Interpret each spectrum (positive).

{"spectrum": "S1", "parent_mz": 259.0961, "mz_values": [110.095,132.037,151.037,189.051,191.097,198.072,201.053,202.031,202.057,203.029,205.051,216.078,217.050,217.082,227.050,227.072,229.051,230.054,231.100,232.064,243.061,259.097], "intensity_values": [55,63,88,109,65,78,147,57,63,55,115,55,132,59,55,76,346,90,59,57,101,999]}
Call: Losses from the precursor: CO to 231.100, C3H6 to 217.050. C15H15O4+; most likely C15H14O4 as [M+H]+. No structure assigned. tR 608 s.

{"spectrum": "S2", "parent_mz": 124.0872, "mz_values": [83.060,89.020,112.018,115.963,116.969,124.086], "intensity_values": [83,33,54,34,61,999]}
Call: Best ion formula, uncertain: C6H10N3+. tR 609 s.

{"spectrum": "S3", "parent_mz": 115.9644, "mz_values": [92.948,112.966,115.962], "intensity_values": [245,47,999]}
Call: Reads as inorganic or metal-containing ion. tR 608 s.

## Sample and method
Organism or sample type: Citrus sinensis
Acquired on: maXis 4G
Preparation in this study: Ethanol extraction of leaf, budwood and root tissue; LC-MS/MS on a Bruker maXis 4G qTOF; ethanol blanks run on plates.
Setting: orchard grove
Genotype: rootstock Swingle
Material: Budwood
Strain: Valencia scion
Disease rating: 4.5
Health: Sick
Extract: ethanol
Dataset: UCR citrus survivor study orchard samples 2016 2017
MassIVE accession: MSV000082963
